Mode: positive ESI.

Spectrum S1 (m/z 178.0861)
30-100%: [119.049 [C8H7O+], 133.101, 147.044 [C9H7O2+], 160.076 [C10H10NO+], 178.086 [C10H12NO2+ precursor]]
10-30%: [91.054 [C7H7+], 95.049 [C6H7O+], 105.070 [C8H9+], 119.086 [C9H11+], 121.065 [C8H9O+], 134.096 [C9H12N+], 135.081, 137.096, 148.112, 150.055 [C8H8NO2+], 151.039, 161.096]
0-10%: [93.070 [C7H9+]]
Result: Ion C10H12NO2+, likely [M+H]+ of C10H11NO2; structure open. RT = 95 s

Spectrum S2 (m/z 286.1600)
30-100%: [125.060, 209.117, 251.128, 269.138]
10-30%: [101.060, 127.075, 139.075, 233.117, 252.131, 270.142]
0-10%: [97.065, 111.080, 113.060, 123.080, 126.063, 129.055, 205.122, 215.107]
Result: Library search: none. No formula scored well. RT = 136 s

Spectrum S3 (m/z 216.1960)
30-100%: [157.123 [C9H17O2+]]
10-30%: [158.126, 216.196 [C12H26NO2+ precursor]]
0-10%: [81.070, 85.101, 86.060, 95.086, 97.101, 107.086, 109.065, 113.096, 123.080, 127.075, 157.101, 159.117]
Result: [M]+ of C12H26NO2; best candidate, uncertain: Heptanoylcholine, CCCCCCC(=O)OCC[N+](C)(C)C. RT = 143 s.
Chance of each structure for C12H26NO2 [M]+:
  Heptanoylcholine, CCCCCCC(=O)OCC[N+](C)(C)C, p=65%
  something else, p=35%

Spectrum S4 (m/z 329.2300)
30-100%: [71.049 [C4H7O+], 95.049 [C6H7O+], 95.086 [C7H11+], 99.044 [C5H7O2+], 107.085 [C8H11+], 109.065 [C7H9O+], 109.101 [C8H13+], 123.080, 125.060 [C7H9O2+], 125.096, 127.075 [C7H11O2+], 127.112 [C8H15O+], 149.096, 155.107 [C9H15O2+], 189.127, 209.117, 283.122, 301.132]
Result: Ion C18H33O5+, likely [M+H]+ of C18H32O5; structure open. RT = 129 s

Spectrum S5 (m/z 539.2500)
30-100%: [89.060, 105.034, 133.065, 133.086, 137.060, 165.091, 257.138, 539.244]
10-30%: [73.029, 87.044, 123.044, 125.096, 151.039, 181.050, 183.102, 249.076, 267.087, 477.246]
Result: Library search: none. Formula candidates: C27H39O11+ 0.22. Small ions: 123.044 C7H7O2+, 89.060 C4H9O2+, 87.044 C4H7O2+, 73.029 C3H5O2+. RT = 147 s

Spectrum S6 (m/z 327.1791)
30-100%: [102.091, 181.049 [C9H9O4+], 327.178 [C17H27O6+ precursor]]
10-30%: [71.049 [C4H7O+], 93.070 [C7H9+], 95.049 [C6H7O+], 97.065 [C6H9O+], 99.044 [C5H7O2+], 107.085 [C8H11+], 109.065 [C7H9O+], 123.080, 125.060 [C7H9O2+], 125.096, 153.091 [C9H13O2+], 163.112 [C11H15O+], 175.039 [C10H7O3+], 267.156, 291.159 [C17H23O4+]]
Result: Ion formula probably C17H27O6+. Another ion of the same compound would help confirm this. RT = 118 s

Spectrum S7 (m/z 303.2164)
30-100%: [97.065 [C6H9O+], 127.112 [C8H15O+], 155.107 [C9H15O2+], 163.112 [C11H15O+], 181.122, 249.185 [C16H25O2+], 267.195 [C16H27O3+]]
10-30%: [71.049 [C4H7O+], 85.065 [C5H9O+], 99.044 [C5H7O2+], 107.086 [C8H11+], 111.080 [C7H11O+], 151.112 [C10H15O+], 165.128 [C11H17O+], 169.122 [C10H17O2+], 250.188, 268.198, 269.174 [C15H25O4+]]
Result: Ion C16H31O5+, likely [M+H]+ of C16H30O5; structure open. RT = 142 s

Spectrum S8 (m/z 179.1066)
30-100%: [71.049 [C4H7O+], 105.070 [C8H9+], 107.049 [C7H7O+], 119.049 [C8H7O+], 119.086 [C9H11+], 121.065 [C8H9O+], 133.101, 147.044, 151.112 [C10H15O+], 161.096 [C11H13O+], 179.107 [C11H15O2+ precursor]]
10-30%: [91.054 [C7H7+], 93.070 [C7H9+], 95.049 [C6H7O+], 97.028 [C5H5O2+], 109.065 [C7H9O+], 137.096 [C9H13O+], 143.085 [C11H11+]]
Result: Ion formula C11H15O2+; adduct and structure open. RT = 90 s

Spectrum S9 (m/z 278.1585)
30-100%: [95.049 [C6H7O+], 95.085 [C7H11+], 97.065 [C6H9O+], 99.044 [C5H7O2+], 107.086 [C8H11+], 109.065 [C7H9O+], 109.101 [C8H13+], 123.044 [C7H7O2+], 123.080, 125.096, 127.112 [C8H15O+], 139.075 [C8H11O2+], 149.096, 151.075 [C9H11O2+], 207.138, 225.149, 243.123 [C12H19O5+], 243.159]
Result: Ion C12H24NO6+, likely [M+NH4]+ of C12H20O6; structure open. A better scan would help confirm this. RT = 109 s

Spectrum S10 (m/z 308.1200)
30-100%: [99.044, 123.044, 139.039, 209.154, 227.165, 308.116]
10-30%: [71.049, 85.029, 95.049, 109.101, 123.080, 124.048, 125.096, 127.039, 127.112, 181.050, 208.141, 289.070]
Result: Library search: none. No formula scored well. Small ions: 127.039 C6H7O3+, 85.029 C4H5O2+, 71.049 C4H7O+. RT = 87 s

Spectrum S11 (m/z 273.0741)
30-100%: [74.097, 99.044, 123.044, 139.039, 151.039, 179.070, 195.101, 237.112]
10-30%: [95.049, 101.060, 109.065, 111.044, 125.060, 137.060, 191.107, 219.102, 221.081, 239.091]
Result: Ion formula probably C15H13O5+. A better scan would help confirm this. RT = 84 s

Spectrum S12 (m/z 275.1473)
30-100%: [99.044 [C5H7O2+], 107.085 [C8H11+], 125.096]
10-30%: [71.049 [C4H7O+], 109.101 [C8H13+], 143.107 [C8H15O2+], 173.117 [C9H17O3+], 181.086 [C10H13O3+], 241.143]
0-10%: [67.055 [C5H7+], 95.049 [C6H7O+], 97.065 [C6H9O+], 119.086 [C9H11+], 141.055 [C7H9O3+], 155.107 [C9H15O2+], 199.096 [C10H15O4+], 239.127 [C13H19O4+], 275.148 [C13H23O6+ precursor]]
Result: Ion C13H23O6+, likely [M+H]+ of C13H22O6; structure open. RT = 122 s

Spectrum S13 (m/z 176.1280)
30-100%: [123.080, 141.091 [C8H13O2+]]
10-30%: [81.070 [C6H9+], 95.086 [C7H11+], 97.065 [C6H9O+], 142.094]
0-10%: [85.028 [C4H5O2+], 93.070, 98.068, 105.070, 107.085, 124.084, 128.951, 131.085, 135.081, 146.961, 149.096, 159.102]
Result: Ion C8H18NO3+, likely [M+NH4]+ of C8H14O3; structure open. RT = 72 s

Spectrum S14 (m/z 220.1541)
30-100%: [121.101, 151.075, 167.107 [C10H15O2+], 185.117 [C10H17O3+]]
10-30%: [71.049 [C4H7O+], 81.070 [C6H9+], 105.070 [C8H9+], 119.085 [C9H11+], 123.080, 123.117 [C9H15+], 133.101, 139.112 [C9H15O+], 161.096, 163.112, 175.112, 179.107, 186.121, 203.107]
Result: Ion formula C10H22NO4+; adduct and structure open. A better scan would help confirm this. RT = 115 s

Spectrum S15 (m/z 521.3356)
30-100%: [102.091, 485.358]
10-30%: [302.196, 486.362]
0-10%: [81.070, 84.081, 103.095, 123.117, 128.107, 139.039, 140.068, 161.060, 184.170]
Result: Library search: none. No formula scored well. Neutral losses: HCl to 485.358. Small ions: 128.107 C7H14NO+, 123.117 C9H15+. RT = 89 s

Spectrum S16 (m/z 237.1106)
30-100%: [237.110 [C11H18NaO4+ precursor]]
0-10%: [59.050 [C3H7O+], 81.070 [C6H9+], 95.049 [C6H7O+], 99.044 [C5H7O2+], 101.059 [C5H9O2+], 109.065 [C7H9O+], 135.081, 149.096, 159.080 [C11H11O+], 167.070 [C9H11O3+], 173.096, 177.092 [C11H13O2+], 191.106, 201.112 [C10H17O4+], 219.102, 220.095, 220.133]
Result: Ion C11H18NaO4+, likely [M+Na]+ of C11H18O4; structure open. A better scan would help confirm this. RT = 88 s

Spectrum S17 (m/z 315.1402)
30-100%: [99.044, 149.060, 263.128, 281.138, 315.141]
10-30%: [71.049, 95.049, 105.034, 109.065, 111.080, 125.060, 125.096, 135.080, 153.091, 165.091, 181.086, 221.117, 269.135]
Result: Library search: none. No formula scored well. Neutral losses: CH2O2 to 269.135. Small ions: 71.049 C4H7O+. RT = 121 s

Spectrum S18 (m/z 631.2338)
30-100%: [181.050 [C9H9O4+], 209.081 [C11H13O4+]]
10-30%: [137.060 [C8H9O2+], 151.039 [C8H7O3+], 167.071 [C9H11O3+], 177.055 [C10H9O3+], 210.084, 307.151 [C15H24NaO5+], 335.184, 347.147 [C17H24NaO6+]]
0-10%: [149.060 [C9H9O2+], 182.053, 267.159 [C15H23O4+], 301.105 [C15H18NaO5+], 303.120 [C15H20NaO5+], 319.152 [C16H24NaO5+], 335.146 [C16H24NaO6+], 357.122]
Result: Ion formula probably C30H40NaO13+. Another ion of the same compound would help confirm this. RT = 138 s

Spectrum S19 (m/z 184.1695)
30-100%: [74.060 [C3H8NO+], 107.085 [C8H11+], 123.080, 125.096, 184.170 [C11H22NO+ precursor]]
10-30%: [81.070 [C6H9+], 93.070 [C7H9+], 95.049 [C6H7O+], 95.085 [C7H11+], 97.065 [C6H9O+], 99.044, 125.060, 137.096, 141.055, 143.107, 165.091]
0-10%: [71.049 [C4H7O+], 119.085]
Result: Ion C11H22NO+, likely [M+H]+ of C11H21NO; structure open. RT = 112 s

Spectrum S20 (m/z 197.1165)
30-100%: [71.049 [C4H7O+], 95.049 [C6H7O+], 107.049 [C7H7O+], 109.065 [C7H9O+], 112.076, 133.101, 137.096 [C9H13O+], 161.096 [C11H13O+], 179.107 [C11H15O2+], 180.100]
10-30%: [85.029 [C4H5O2+], 93.070 [C7H9+], 99.044 [C5H7O2+], 119.086 [C9H11+], 137.060 [C8H9O2+], 151.076 [C9H11O2+], 151.112 [C10H15O+], 152.106]
Result: Ion C11H17O3+, likely [M+H]+ of C11H16O3; structure open. RT = 87 s

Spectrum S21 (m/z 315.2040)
30-100%: [102.091 [C5H12NO+], 149.060 [C9H9O2+], 193.138, 315.204 [C14H27N4O4+ precursor]]
10-30%: [70.065 [C4H8N+], 81.070 [C6H9+], 88.076 [C4H10NO+], 95.049 [C6H7O+], 99.044 [C5H7O2+], 105.033 [C7H5O+], 109.065 [C7H9O+], 123.117 [C9H15+], 141.091 [C8H13O2+], 153.055 [C8H9O3+], 175.120, 202.107 [C9H16NO4+]]
0-10%: [150.063, 158.093 [C6H12N3O2+]]
Result: Ion formula probably C14H27N4O4+. A better scan would help confirm this. RT = 104 s

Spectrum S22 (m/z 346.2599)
30-100%: [59.050 [C3H7O+], 71.049 [C4H7O+], 95.086 [C7H11+], 99.044 [C5H7O2+], 107.086 [C8H11+], 125.096, 127.075 [C7H11O2+], 143.107 [C8H15O2+], 153.091 [C9H13O2+], 211.133, 275.201 [C18H27O2+], 293.175, 293.211 [C18H29O3+]]
10-30%: [81.070 [C6H9+], 93.070 [C7H9+], 97.101 [C7H13+], 123.080, 311.185]
Result: Ion C18H36NO5+, likely [M+NH4]+ of C18H32O5; structure open. RT = 146 s

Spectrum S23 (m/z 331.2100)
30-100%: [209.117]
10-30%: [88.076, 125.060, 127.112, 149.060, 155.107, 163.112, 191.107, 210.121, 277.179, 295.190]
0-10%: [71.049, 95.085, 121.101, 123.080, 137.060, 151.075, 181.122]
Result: Ion formula probably C17H31O6+. Another ion of the same compound would help confirm this. Much of the strong signal is not assigned to this ion. RT = 127 s

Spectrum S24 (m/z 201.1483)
30-100%: [71.049 [C4H7O+], 73.065 [C4H9O+], 81.070 [C6H9+], 93.070 [C7H9+], 95.086 [C7H11+], 97.065 [C6H9O+], 99.044 [C5H7O2+], 99.080 [C6H11O+], 123.080, 137.096 [C9H13O+], 156.138, 165.091, 183.102, 183.138 [C11H19O2+]]
10-30%: [119.086 [C9H11+], 127.075 [C7H11O2+], 147.080, 155.107 [C9H15O2+]]
Result: Ion C11H21O3+, likely [M+H]+ of C11H20O3; structure open. RT = 95 s

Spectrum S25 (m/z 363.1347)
30-100%: [167.070 [C9H11O3+], 181.050 [C9H9O4+]]
10-30%: [137.060 [C8H9O2+], 168.074]
0-10%: [85.029, 123.044 [C7H7O2+], 133.065 [C9H9O+], 155.070, 165.055, 165.091 [C10H13O2+], 177.054, 182.053, 183.066, 183.102 [C10H15O3+], 191.070, 193.050, 313.106]
Result: Ion formula probably C18H20FN2O5+. RT = 90 s

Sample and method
Organism or sample type: Homo sapiens
Mass spectrometer: Q Exactive
Sample: extract: ethanol-water (9:1); method: C18 reverse phase, positive ESI, Q Exactive; time: day 8; material: oral cavity swab
Accession: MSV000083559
